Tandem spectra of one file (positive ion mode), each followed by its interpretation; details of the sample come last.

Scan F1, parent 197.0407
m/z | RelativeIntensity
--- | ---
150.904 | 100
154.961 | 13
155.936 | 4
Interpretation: Likely inorganic or metal-containing ion. Estimated probability 0.65. RT 76 s.

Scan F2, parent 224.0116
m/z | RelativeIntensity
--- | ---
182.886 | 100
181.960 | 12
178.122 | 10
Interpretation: Likely inorganic or metal-containing ion. Estimated probability 0.65. RT 550 s.

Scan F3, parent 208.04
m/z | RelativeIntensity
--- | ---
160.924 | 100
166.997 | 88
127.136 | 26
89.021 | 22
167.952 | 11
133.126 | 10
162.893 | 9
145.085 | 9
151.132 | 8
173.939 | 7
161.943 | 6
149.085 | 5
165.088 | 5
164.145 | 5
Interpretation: Likely inorganic or metal-containing ion. A better scan would help confirm this. Estimated probability 0.66. RT 604 s.

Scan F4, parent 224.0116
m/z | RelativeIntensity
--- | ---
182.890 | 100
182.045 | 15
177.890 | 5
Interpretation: Likely inorganic or metal-containing ion. A better scan would help confirm this. Estimated probability 0.76. RT 675 s.

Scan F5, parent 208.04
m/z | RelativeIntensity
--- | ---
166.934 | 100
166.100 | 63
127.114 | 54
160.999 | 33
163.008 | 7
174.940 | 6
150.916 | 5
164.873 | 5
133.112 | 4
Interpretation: Likely inorganic or metal-containing ion. A better scan would help confirm this. Estimated probability 0.78. RT 1170 s.

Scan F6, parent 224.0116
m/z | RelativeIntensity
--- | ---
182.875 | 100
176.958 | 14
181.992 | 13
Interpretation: Likely inorganic or metal-containing ion. A better scan would help confirm this. Estimated probability 0.78. RT 1179 s.

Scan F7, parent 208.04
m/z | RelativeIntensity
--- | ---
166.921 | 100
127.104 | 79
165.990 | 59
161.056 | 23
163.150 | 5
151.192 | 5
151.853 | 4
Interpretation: Likely inorganic or metal-containing ion. A better scan would help confirm this. Estimated probability 0.78. RT 1308 s.

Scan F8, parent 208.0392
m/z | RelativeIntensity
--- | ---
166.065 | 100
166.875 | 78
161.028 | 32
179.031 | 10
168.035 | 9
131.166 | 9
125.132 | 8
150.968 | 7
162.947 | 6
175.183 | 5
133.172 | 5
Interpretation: Likely inorganic or metal-containing ion. A better scan would help confirm this. Estimated probability 0.78. RT 1409 s.

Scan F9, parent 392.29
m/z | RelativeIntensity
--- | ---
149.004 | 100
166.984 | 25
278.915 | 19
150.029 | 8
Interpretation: Likely siloxane background ion. A better scan would help confirm this. Estimated probability 0.93. RT 1415 s.

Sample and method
Source: Thalassiosira pseudonana
MS platform: Thermo Scientific LTQ FT Ultra
Preparation in this study: Extracts reconstituted in 90:10 water:acetonitrile; reverse-phase Synergi Fusion-RP column; LTQ FT Ultra, ESI positive, m/z 100-1000.
Method: reverse phase LC, LTQ FT Ultra, ESI positive
Extract: 90:10 water:acetonitrile
Title: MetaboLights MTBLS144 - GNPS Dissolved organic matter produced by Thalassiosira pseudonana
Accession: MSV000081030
